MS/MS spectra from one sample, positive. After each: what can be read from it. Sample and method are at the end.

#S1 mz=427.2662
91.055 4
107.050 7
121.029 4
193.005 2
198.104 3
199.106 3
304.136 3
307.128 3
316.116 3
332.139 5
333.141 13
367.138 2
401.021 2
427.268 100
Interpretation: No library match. Formula: undetermined. By mass alone: 107.050 C7H7O+, 91.055 C7H7+. Retention 2.6 min.

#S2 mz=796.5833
57.071 22 C4H9+
67.055 30 C5H7+
69.071 16 C5H9+
71.086 18 C5H11+
79.055 15 C6H7+
81.071 30 C6H9+
86.097 26 C5H12N+
91.055 25 C7H7+
93.070 14 C7H9+
95.086 22 C7H11+
105.070 13 C8H9+
125.000 15 C2H6O4P+
184.074 77 C5H15NO4P+
655.567 100
Interpretation: Composition C45H83NO8P+; not identified further. Class: Glycerophospholipids. Retention 5.0 min.

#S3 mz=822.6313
60.082 6 C3H10N+
71.074 4
86.097 31 C5H12N+
98.985 3
125.000 22 C2H6O4P+
184.074 100 C5H15NO4P+
Interpretation: Probably PC O-40:5, C48H88NO7P, as [M+H]+. Retention 3.6 min.

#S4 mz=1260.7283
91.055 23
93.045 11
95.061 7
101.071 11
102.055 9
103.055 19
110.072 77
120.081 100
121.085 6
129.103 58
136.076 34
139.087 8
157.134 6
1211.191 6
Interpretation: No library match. Formula: undetermined. By mass alone: 120.081 C8H10N+, 110.072 C5H8N3+, 103.055 C8H7+, 102.055 C4H8NO2+, 101.071 C4H9N2O+, 95.061 C5H7N2+, 93.045 C5H5N2+, 91.055 C7H7+. Retention 6.0 min.

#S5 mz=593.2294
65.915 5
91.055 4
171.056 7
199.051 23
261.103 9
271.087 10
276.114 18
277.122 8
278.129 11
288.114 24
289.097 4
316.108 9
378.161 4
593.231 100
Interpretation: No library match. Ranked ion formulas (unconfirmed): C23H37N4O14+ (87% of fragment height). By mass alone: 91.055 C7H7+. Retention 2.7 min.

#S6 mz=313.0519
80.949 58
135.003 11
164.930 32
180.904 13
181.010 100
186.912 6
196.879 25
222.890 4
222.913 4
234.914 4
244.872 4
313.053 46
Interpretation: Reads as inorganic or metal-containing ion. Retention 0.3 min.

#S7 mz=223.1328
55.055 29 C4H7+
57.071 31 C4H9+
61.041 21
67.055 83 C5H7+
69.071 39 C5H9+
71.086 21 C5H11+
79.055 17 C6H7+
81.071 70 C6H9+
83.086 40 C6H11+
95.086 100 C7H11+
97.029 18 C5H5O2+
100.113 47
109.102 38 C8H13+
208.061 19
Interpretation: Best ion formula, uncertain: C13H19O3+. Retention 0.2 min.

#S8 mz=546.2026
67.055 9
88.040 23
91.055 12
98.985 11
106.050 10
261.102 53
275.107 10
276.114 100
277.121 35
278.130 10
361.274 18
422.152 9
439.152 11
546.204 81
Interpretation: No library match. Formula: undetermined. By mass alone: 106.050 C3H8NO3+, 91.055 C7H7+, 88.040 C3H6NO2+, 67.055 C5H7+. Retention 2.8 min.

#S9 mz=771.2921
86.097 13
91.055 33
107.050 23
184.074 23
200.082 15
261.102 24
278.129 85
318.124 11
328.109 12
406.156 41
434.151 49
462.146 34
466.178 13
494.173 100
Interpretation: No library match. Formula: undetermined. By mass alone: 107.050 C7H7O+, 91.055 C7H7+, 86.097 C5H12N+. Retention 2.8 min.

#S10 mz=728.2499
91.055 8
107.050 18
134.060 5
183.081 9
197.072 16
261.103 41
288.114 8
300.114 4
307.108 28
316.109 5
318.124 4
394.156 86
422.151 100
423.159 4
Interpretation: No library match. Formula: undetermined. By mass alone: 107.050 C7H7O+, 91.055 C7H7+. Retention 2.6 min.

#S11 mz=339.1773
55.055 3 C4H7+
57.034 2 C3H5O+
57.071 2 C4H9+
67.055 3 C5H7+
69.071 6 C5H9+
81.071 4 C6H9+
83.086 3 C6H11+
85.029 33 C4H5O2+
93.071 2 C7H9+
95.086 3 C7H11+
97.102 2 C7H13+
271.191 2 C15H27O4+ (loss of CHNaO2)
275.079 2
339.178 100 precursor
Interpretation: Best ion formula, uncertain: C16H28NaO6+. Retention 2.7 min.

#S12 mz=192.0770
67.055 8 C5H7+
95.050 6 C6H7O+ (loss of C3H3N3O)
98.036 8 C3H4N3O+ (loss of C6H6O)
109.102 7
120.045 6 C7H6NO+ (loss of C2H4N2O)
122.061 26 C7H8NO+ (loss of C2H2N2O)
150.055 12 C8H8NO2+ (loss of CH2N2)
150.092 3
163.988 3
164.985 10
168.979 2
175.051 3 C9H7N2O2+ (loss of NH3)
188.001 3
192.077 100 precursor
Interpretation: Ion C9H10N3O2+, likely [M+H]+ of C9H9N3O2; structure open. Retention 2.4 min.
Candidates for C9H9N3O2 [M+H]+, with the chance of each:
- Nc1cc(=O)n(-c2ccccc2O)[nH]1 (in silico): 0.06
- Nc1cc(=O)n(-c2cccc(O)c2)[nH]1 (in silico): 0.06
- none of these: 0.88

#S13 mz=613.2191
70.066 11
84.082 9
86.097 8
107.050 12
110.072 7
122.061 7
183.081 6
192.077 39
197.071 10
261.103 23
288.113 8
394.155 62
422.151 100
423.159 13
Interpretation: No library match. Formula: undetermined. By mass alone: 122.061 C7H8NO+, 110.072 C5H8N3+, 107.050 C7H7O+, 86.097 C5H12N+, 84.082 C5H10N+, 70.066 C4H8N+. Retention 2.4 min.

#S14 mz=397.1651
107.050 7 C7H7O+
115.055 13 C9H7+
120.045 9 C7H6NO+
200.082 6 C11H10N3O+
233.107 6
234.092 6 C16H12NO+
261.103 100 C17H13N2O+
278.129 8
380.140 27 C24H18N3O2+ (loss of NH3)
397.167 94 precursor
Interpretation: Ion C24H21N4O2+, likely [M+H]+ of C24H20N4O2; structure open. Retention 2.5 min.

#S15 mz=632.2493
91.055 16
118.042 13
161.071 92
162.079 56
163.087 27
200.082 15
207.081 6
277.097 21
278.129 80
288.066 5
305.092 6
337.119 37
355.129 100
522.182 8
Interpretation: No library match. Formula: undetermined. By mass alone: 91.055 C7H7+. Retention 2.6 min.

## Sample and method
Organism or sample type: Mus musculus
Mass spectrometer: Q Exactive Plus
Treatment: influenza A virus infection
Latitude and longitude as deposited: 35.19 N, 97.44 W
Method: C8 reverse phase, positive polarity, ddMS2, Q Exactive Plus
Health: influenza
Material: lung tissue
Extract: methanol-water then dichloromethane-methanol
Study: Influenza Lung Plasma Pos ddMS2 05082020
